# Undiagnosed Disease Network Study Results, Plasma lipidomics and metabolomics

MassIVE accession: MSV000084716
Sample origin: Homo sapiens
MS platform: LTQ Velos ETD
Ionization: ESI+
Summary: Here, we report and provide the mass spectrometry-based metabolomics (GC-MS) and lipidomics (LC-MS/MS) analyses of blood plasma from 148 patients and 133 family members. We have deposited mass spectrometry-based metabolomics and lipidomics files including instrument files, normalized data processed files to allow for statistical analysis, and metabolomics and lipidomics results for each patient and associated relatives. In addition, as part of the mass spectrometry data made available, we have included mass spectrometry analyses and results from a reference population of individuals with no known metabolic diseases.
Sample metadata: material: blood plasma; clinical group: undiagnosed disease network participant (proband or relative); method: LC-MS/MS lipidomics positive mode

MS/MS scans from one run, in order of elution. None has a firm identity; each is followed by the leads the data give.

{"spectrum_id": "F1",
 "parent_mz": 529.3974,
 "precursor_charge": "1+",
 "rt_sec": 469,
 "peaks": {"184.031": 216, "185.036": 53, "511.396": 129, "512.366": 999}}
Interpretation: Best ion formula, uncertain: C32H53N2O4+. A better scan would help confirm this.

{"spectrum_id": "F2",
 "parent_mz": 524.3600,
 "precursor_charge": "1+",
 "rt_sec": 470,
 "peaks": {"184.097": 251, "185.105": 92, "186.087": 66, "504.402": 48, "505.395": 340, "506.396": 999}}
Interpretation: Best ion formula, uncertain: C26H53NO7P+. What was isolated is the M+2 isotope of that ion.

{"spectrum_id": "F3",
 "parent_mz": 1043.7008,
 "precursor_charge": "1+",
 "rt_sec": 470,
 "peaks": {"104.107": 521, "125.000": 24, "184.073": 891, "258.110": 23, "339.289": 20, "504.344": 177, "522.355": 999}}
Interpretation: The ion is C52H105N2O14P2+. Class: Glycerophospholipids. (p = 0.99).
Peak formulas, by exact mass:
- m/z 504.344 C26H51NO6P+
- m/z 184.073 C5H15NO4P+
- m/z 104.107 C5H14NO+

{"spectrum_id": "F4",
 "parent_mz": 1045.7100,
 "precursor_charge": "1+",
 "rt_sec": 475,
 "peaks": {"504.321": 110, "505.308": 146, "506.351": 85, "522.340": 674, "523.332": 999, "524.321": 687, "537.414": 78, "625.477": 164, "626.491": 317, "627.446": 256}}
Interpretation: The ion is C52H105N2O14P2+. What was isolated is the M+2 isotope of that ion.

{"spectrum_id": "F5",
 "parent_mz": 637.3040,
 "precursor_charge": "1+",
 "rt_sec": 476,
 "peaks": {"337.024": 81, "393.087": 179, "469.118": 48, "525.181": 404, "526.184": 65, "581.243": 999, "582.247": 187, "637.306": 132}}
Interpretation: Best ion formula, uncertain: C33H51O8P2+. (p = 0.58).
Peak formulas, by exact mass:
- m/z 637.306 precursor
- m/z 581.243 C29H43O8P2+ (C4H8 lost)
- m/z 525.181 C25H35O8P2+
- m/z 469.118 C21H27O8P2+
- m/z 393.087 C15H23O8P2+
- m/z 337.024 C11H15O8P2+
Candidates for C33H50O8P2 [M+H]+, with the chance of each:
- CC(C)(C)c1ccc(OP2(=O)OCC3(CO2)COP(=O)(Oc2ccc(C(C)(C)C)cc2C(C)(C)C)OC3)c(C(C)(C)C)c1 (0.47)
- none of these (0.53)

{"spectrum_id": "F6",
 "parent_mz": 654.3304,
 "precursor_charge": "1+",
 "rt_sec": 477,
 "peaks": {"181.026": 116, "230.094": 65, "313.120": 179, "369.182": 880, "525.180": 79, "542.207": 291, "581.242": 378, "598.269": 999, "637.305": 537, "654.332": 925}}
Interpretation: Best ion formula, uncertain: C33H54NO8P2+. A better scan would help confirm this. (p = 0.79).
Peak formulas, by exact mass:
- m/z 654.332 precursor
- m/z 637.305 C33H51O8P2+ (NH3 lost)
- m/z 598.269 C29H46NO8P2+ (C4H8 lost)
- m/z 581.242 C29H43O8P2+ (C4H11N lost)
- m/z 542.207 C25H38NO8P2+
- m/z 525.180 C25H35O8P2+
- m/z 369.182 C19H30O5P+
- m/z 313.120 C15H22O5P+
- m/z 230.094 C10H17NO3P+
- m/z 181.026 C5H10O5P+

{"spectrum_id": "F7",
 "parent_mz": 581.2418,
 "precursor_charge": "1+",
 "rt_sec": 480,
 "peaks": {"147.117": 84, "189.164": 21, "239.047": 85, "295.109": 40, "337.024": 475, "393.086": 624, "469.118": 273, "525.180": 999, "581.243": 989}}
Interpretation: Mass differences fit C4H8 to 525.180. Fragments with one fitting formula: 147.117 C11H15+. Ranked ion formulas (unconfirmed): C29H43O8P2+, score 0.16. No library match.

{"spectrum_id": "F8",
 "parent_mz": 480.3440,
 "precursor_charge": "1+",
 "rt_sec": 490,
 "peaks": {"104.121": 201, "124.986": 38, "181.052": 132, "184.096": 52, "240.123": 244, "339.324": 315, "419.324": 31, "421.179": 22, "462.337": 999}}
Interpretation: Best ion formula, uncertain: C24H51NO6P+. A better scan would help confirm this.

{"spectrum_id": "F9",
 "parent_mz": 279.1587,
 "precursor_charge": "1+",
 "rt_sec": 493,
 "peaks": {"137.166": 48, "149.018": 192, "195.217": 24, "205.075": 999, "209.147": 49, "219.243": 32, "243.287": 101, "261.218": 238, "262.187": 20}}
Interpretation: The ion is C16H23O4+. A better scan would help confirm this. Some main peaks are unassigned, so the spectrum may be mixed.

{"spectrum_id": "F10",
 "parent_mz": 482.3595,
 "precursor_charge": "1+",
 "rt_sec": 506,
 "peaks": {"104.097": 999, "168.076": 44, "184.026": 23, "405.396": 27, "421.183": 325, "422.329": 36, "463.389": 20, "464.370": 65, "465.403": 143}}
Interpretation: The ion is C24H53NO6P+. A better scan would help confirm this. Some main peaks are unassigned, so the spectrum may be mixed.

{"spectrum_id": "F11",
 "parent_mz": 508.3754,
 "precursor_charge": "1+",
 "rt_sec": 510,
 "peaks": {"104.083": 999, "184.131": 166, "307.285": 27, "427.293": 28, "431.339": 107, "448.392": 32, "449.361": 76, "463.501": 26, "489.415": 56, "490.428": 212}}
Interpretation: Best ion formula, uncertain: C26H55NO6P+. (p = 0.55)

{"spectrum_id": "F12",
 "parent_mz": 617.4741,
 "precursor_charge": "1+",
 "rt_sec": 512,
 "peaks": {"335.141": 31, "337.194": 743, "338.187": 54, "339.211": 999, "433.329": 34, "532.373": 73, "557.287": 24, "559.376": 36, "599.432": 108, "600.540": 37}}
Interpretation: Best ion formula, uncertain: C36H66NaO6+. A better scan would help confirm this.

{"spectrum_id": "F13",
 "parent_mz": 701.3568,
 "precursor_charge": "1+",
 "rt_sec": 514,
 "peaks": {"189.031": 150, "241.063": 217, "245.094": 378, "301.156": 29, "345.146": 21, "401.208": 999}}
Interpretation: Best ion formula, uncertain: C35H59O10P2+. (p = 0.75).
Peak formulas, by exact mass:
- m/z 401.208 C20H34O6P+
- m/z 245.094 C11H18O4P+
- m/z 241.063 C11H14O4P+
- m/z 189.031 C7H10O4P+

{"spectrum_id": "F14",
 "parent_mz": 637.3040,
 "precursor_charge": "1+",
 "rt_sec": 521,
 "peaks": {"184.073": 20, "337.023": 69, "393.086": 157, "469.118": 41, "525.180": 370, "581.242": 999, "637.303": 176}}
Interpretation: Mass differences fit C4H8 to 581.242. Ranked ion formulas (unconfirmed): C28H46N4NaO11+, score 0.11. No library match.

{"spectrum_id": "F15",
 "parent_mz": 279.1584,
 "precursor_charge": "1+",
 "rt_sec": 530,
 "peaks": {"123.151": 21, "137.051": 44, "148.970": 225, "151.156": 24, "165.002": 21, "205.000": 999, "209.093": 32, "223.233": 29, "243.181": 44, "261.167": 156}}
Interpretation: The ion is C16H23O4+. A better scan would help confirm this. Some main peaks are unassigned, so the spectrum may be mixed.

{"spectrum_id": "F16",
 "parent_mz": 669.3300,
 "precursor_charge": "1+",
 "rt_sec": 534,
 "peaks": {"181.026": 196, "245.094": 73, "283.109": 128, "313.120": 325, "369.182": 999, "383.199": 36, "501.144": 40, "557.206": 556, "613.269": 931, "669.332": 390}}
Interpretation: Mass differences fit C4H8 to 613.269. Ranked ion formulas (unconfirmed): C41H46N2NaO5+, score 0.12. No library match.

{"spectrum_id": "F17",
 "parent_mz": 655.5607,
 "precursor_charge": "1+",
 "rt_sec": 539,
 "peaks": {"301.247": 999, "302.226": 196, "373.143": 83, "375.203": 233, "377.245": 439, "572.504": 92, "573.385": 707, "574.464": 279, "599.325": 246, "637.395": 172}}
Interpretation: Best ion formula, uncertain: C38H75N2O6+.

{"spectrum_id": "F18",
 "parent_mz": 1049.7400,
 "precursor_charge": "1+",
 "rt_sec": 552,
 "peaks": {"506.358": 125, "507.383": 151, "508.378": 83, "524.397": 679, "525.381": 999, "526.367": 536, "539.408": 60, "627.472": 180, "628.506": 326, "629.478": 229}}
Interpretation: The ion is C52H109N2O14P2+. What was isolated is the M+2 isotope of that ion.

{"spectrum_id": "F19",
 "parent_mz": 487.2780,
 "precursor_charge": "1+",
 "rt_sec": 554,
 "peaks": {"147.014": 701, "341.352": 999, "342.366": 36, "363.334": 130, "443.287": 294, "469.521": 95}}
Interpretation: Best ion formula, uncertain: C23H45NaO7P+. A better scan would help confirm this.

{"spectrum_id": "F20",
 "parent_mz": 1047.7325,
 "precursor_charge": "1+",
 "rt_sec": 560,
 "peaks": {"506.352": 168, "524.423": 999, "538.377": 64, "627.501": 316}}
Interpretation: The ion is C52H109N2O14P2+. A better scan would help confirm this. Some main peaks are unassigned, so the spectrum may be mixed.

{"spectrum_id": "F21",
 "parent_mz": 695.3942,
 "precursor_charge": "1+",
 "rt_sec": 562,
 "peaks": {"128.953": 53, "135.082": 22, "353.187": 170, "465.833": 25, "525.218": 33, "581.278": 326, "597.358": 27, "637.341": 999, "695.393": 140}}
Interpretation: Ranked ion formulas (unconfirmed): C32H59N2O14+, score 0.45. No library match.

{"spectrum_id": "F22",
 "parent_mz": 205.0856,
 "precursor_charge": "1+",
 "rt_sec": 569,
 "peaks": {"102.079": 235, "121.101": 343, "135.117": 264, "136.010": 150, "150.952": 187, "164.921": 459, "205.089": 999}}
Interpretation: The ion is C12H13O3+. A better scan would help confirm this.

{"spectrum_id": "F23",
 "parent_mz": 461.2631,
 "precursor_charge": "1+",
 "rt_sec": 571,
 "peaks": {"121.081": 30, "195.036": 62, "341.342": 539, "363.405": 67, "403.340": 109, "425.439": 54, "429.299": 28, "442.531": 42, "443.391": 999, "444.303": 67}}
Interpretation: The ion is C21H43NaO7P+. A better scan would help confirm this. Some main peaks are unassigned, so the spectrum may be mixed.

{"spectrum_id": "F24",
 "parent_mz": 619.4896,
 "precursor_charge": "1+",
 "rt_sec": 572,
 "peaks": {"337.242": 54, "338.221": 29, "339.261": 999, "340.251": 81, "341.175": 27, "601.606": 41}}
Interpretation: Best ion formula, uncertain: C36H68NaO6+. A better scan would help confirm this.

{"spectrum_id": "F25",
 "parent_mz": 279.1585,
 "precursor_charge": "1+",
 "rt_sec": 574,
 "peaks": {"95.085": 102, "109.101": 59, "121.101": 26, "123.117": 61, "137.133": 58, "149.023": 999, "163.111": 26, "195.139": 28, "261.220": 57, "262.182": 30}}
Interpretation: Tentatively Dibutyl phthalate, CCCCOC(=O)c1ccccc1C(=O)OCCCC or a related isomer (C16H22O4, [M+H]+). Class: Benzene and substituted derivatives. (p = 0.50).
Peak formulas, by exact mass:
- m/z 149.023 C8H5O3+
- m/z 137.133 C10H17+
- m/z 123.117 C9H15+
- m/z 109.101 C8H13+
- m/z 95.085 C7H11+
Candidates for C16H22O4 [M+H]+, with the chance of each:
- Dibutyl phthalate, CCCCOC(=O)c1ccccc1C(=O)OCCCC (0.50)
- Diisobutyl phthalate, CC(C)COC(=O)c1ccccc1C(=O)OCC(C)C (0.07)
- MEHP, CCCCC(CC)COC(=O)c1ccccc1C(=O)O (0.05)
- none of these (0.38)

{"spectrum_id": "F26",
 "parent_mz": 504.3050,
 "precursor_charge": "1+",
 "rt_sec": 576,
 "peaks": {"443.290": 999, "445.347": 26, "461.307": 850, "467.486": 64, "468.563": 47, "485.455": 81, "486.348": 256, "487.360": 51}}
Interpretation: The ion is C23H48NNaO7P+. A better scan would help confirm this.

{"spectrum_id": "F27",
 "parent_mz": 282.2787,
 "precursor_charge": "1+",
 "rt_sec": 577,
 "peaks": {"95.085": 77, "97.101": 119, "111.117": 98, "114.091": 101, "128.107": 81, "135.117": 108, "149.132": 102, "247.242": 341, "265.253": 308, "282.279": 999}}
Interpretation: A weak lead: FA 18:1 amide, C18H35NO, [M+H]+. (p = 0.50).
Peak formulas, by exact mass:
- m/z 282.279 precursor
- m/z 265.253 C18H33O+ (NH3 lost)
- m/z 247.242 C18H31+ (H2O + NH3 lost)
- m/z 149.132 C11H17+
- m/z 135.117 C10H15+
- m/z 128.107 C7H14NO+
- m/z 114.091 C6H12NO+
- m/z 111.117 C8H15+
- m/z 97.101 C7H13+
- m/z 95.085 C7H11+

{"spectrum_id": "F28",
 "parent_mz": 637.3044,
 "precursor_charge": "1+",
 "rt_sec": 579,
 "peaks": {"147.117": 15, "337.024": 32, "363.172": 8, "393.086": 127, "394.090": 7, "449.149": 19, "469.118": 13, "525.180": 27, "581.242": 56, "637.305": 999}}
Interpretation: Tentatively CC(C)(C)c1ccc(OP2(=O)OCC3(CO2)COP(=O)(Oc2ccc(C(C)(C)C)cc2C(C)(C)C)OC3)c(C(C)(C)C)c1 (C33H50O8P2, [M+H]+). A better scan would help confirm this. (p = 0.56).
Peak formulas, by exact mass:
- m/z 637.305 precursor
- m/z 581.242 C29H43O8P2+ (C4H8 lost)
- m/z 525.180 C25H35O8P2+
- m/z 469.118 C21H27O8P2+
- m/z 449.149 C19H31O8P2+
- m/z 393.086 C15H23O8P2+
- m/z 363.172 C20H28O4P+
- m/z 337.024 C11H15O8P2+
- m/z 147.117 C11H15+
Candidates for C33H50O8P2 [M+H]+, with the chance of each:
- CC(C)(C)c1ccc(OP2(=O)OCC3(CO2)COP(=O)(Oc2ccc(C(C)(C)C)cc2C(C)(C)C)OC3)c(C(C)(C)C)c1 (0.56)
- none of these (0.44)

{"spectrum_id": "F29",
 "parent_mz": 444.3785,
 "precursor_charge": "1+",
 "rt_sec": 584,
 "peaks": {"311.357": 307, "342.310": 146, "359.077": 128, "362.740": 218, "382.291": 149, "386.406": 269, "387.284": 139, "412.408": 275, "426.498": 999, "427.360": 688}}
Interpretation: Likely siloxane background ion. A better scan would help confirm this. (p = 0.93)

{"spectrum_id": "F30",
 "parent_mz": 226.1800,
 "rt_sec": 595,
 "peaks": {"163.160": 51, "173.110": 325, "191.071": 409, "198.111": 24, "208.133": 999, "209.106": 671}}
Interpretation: The ion is C13H24NO2+. A better scan would help confirm this. Some main peaks are unassigned, so the spectrum may be mixed.

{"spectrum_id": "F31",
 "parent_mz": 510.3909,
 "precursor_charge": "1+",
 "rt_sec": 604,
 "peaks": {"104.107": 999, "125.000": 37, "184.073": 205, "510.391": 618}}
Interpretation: Probably LPC O-18:0, C26H56NO6P, as [M+H]+. (p = 0.75).
Peak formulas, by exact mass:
- m/z 510.391 precursor
- m/z 184.073 C5H15NO4P+
- m/z 104.107 C5H14NO+

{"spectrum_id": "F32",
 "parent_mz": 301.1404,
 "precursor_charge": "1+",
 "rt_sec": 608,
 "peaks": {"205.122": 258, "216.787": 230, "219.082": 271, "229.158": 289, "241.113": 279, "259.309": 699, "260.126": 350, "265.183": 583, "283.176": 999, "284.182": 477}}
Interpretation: Best ion formula, uncertain: C16H22NaO4+. A better scan would help confirm this. Some main peaks are unassigned, so the spectrum may be mixed.

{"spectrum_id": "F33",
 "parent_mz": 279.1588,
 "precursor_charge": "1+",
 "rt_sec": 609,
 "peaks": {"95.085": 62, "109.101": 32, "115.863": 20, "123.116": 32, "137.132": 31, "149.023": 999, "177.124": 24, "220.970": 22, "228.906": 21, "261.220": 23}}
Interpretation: Tentatively Dibutyl phthalate, CCCCOC(=O)c1ccccc1C(=O)OCCCC or a related isomer (C16H22O4, [M+H]+). Class: Benzene and substituted derivatives. (p = 0.51).
Peak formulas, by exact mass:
- m/z 149.023 C8H5O3+
- m/z 95.085 C7H11+
Candidates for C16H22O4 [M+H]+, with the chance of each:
- Dibutyl phthalate, CCCCOC(=O)c1ccccc1C(=O)OCCCC (0.51)
- Diisobutyl phthalate, CC(C)COC(=O)c1ccccc1C(=O)OCC(C)C (0.07)
- MEHP, CCCCC(CC)COC(=O)c1ccccc1C(=O)O (0.05)
- none of these (0.37)

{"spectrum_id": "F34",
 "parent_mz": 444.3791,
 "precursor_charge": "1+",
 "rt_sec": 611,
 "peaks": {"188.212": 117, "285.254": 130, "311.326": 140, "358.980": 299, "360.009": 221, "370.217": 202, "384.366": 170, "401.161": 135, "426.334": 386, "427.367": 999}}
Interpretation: Likely siloxane background ion. A better scan would help confirm this. (p = 0.93)
